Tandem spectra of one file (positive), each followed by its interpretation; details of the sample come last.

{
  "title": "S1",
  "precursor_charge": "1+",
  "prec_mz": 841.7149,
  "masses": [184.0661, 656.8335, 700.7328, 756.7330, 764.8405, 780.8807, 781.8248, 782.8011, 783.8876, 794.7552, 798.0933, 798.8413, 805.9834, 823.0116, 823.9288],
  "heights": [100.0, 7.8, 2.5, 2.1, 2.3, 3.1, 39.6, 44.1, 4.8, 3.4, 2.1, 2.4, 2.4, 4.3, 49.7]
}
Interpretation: Tentative composition C49H98N2O6P+. This scan alone may not settle the call. Some main peaks are unassigned, so the spectrum may be mixed. Retention 64.6 min.

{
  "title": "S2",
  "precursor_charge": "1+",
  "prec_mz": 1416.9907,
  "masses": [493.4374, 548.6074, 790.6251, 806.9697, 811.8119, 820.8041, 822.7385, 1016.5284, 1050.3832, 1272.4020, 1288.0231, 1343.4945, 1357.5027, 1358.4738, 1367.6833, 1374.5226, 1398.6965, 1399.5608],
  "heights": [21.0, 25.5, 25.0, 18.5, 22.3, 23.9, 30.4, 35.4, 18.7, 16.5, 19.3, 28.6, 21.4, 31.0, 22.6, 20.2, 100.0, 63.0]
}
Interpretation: Tentative composition C77H144NO17P2+. Some main peaks are unassigned, so the spectrum may be mixed. Retention 64.8 min.

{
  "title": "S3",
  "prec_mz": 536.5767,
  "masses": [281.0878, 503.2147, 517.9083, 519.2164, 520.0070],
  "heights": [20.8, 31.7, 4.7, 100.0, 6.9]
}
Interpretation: Tentative composition C36H74NO+. This scan alone may not settle the call. Retention 64.7 min.

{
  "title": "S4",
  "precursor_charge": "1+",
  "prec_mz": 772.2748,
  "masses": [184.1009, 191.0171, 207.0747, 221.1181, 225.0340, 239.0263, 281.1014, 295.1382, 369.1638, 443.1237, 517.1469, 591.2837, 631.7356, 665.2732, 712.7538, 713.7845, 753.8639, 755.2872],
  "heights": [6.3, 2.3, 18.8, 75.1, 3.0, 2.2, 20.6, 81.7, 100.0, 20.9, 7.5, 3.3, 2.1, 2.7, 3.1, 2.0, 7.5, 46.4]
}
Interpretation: Likely siloxane background ion. This scan alone may not settle the call. Retention 64.8 min.

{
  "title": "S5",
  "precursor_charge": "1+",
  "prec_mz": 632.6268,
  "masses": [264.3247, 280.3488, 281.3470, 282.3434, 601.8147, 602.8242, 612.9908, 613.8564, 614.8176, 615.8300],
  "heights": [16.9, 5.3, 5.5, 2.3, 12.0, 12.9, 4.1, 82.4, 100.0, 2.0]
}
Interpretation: Tentative composition C42H80NO2+. What was isolated is the M+2 isotope of that ion. Retention 64.2 min.

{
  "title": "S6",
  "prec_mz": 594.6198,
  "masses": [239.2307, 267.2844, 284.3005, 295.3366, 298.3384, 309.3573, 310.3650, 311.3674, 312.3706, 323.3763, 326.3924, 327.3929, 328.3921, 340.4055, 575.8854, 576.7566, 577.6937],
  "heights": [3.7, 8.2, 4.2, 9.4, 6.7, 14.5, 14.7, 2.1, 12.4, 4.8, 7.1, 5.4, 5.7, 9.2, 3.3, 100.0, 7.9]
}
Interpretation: The ion is C39H80NO2+. This scan alone may not settle the call. Some main peaks are unassigned, so the spectrum may be mixed. Retention 64.4 min.

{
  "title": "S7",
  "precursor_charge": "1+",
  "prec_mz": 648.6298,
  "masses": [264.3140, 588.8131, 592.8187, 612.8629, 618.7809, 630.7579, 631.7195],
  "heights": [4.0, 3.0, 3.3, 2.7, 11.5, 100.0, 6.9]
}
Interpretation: Tentative composition C42H82NO3+. Some main peaks are unassigned, so the spectrum may be mixed. Retention 64.5 min.

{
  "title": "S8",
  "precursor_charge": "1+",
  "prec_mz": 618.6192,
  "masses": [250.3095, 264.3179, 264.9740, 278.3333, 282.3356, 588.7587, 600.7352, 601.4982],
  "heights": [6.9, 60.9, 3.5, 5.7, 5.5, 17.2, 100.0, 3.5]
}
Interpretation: The ion is C41H80NO2+. This scan alone may not settle the call. Some main peaks are unassigned, so the spectrum may be mixed. Retention 64.4 min.

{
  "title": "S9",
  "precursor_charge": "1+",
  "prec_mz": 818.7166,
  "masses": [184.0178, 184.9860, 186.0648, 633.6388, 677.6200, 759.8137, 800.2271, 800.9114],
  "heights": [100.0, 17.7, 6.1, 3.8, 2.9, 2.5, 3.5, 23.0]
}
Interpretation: Tentative composition C46H97N3O6P+. This scan alone may not settle the call. Retention 64.7 min.

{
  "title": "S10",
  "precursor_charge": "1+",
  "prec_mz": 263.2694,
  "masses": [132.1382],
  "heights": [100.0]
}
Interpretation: Tentative composition C14H35N2O2+. Retention 64.4 min.
Fragment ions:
132.1382: C7H18NO+

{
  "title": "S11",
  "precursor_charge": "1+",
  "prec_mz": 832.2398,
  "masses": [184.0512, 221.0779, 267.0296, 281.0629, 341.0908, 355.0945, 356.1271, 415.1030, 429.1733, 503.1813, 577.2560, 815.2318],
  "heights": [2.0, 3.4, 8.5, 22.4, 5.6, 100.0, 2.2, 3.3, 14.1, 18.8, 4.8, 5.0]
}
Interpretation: Likely siloxane background ion. This scan alone may not settle the call. Retention 64.6 min.

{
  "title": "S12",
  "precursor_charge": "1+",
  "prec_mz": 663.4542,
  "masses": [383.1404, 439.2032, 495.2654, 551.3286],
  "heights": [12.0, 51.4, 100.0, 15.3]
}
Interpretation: [M+H]+ of C42H63O4P; probably Tris(2,4-di-tert-butylphenyl)phosphate, CC(C)(C)c1ccc(OP(=O)(Oc2ccc(C(C)(C)C)cc2C(C)(C)C)Oc2ccc(C(C)(C)C)cc2C(C)(C)C)c(C(C)(C)C)c1 or a near isomer. Class: Organic phosphoric acids and derivatives. Retention 64.8 min.
Candidates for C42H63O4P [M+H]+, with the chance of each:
Tris(2,4-di-tert-butylphenyl)phosphate, CC(C)(C)c1ccc(OP(=O)(Oc2ccc(C(C)(C)C)cc2C(C)(C)C)Oc2ccc(C(C)(C)C)cc2C(C)(C)C)c(C(C)(C)C)c1, p=0.43
tris(3,5-ditert-butylphenyl) phosphate, CC(C)(C)c1cc(OP(=O)(Oc2cc(C(C)(C)C)cc(C(C)(C)C)c2)Oc2cc(C(C)(C)C)cc(C(C)(C)C)c2)cc(C(C)(C)C)c1, p=0.03
other, p=0.54
Fragment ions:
383.1404: C22H24O4P+
439.2032: C26H32O4P+
495.2654: C30H40O4P+
551.3286: C34H48O4P+

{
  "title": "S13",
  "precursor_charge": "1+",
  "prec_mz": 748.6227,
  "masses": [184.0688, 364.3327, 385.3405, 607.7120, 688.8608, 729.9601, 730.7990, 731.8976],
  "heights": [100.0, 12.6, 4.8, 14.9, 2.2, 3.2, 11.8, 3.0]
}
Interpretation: The ion is C42H87NO7P+. Some main peaks are unassigned, so the spectrum may be mixed. Retention 64.3 min.

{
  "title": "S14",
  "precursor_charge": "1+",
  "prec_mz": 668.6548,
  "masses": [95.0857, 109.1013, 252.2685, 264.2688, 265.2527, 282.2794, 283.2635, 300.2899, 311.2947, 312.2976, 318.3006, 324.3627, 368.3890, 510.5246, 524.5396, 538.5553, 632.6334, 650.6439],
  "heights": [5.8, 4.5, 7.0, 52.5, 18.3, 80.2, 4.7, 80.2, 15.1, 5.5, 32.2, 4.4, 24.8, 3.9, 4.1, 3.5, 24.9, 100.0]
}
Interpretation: Probably Cer 42:0;O3, C42H85NO4, as [M+H]+. Retention 64.5 min.
Fragment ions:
95.0857: C7H11+
109.1013: C8H13+
252.2685: C17H34N+
264.2688: C18H34N+
265.2527: C18H33O+
282.2794: C18H36NO+
283.2635: C18H35O2+
300.2899: C18H38NO2+
311.2947: C20H39O2+
318.3006: C18H40NO3+
324.3627: C22H46N+
368.3890: C24H50NO+
524.5396: C34H70NO2+
632.6334: C42H82NO2+
650.6439: C42H84NO3+

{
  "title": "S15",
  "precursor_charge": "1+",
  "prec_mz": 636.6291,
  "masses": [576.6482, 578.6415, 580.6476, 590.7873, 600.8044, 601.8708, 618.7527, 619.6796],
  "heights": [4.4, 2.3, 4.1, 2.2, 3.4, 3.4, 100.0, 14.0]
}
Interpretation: Tentative composition C41H82NO3+. This scan alone may not settle the call. Some main peaks are unassigned, so the spectrum may be mixed. Retention 64.5 min.

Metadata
Organism or sample type: Homo sapiens
Mass spectrometer: LTQ Orbitrap Velos
Study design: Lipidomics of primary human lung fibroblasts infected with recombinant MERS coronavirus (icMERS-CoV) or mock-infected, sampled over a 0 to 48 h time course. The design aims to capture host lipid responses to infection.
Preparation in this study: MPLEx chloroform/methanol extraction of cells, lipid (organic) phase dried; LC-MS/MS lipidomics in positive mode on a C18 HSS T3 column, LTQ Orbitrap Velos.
Run details: time: 48 h; material: primary lung fibroblasts; treatment: icMERS-CoV infection; method: lipidomics LC-MS/MS, HSST3 column, positive mode
Project: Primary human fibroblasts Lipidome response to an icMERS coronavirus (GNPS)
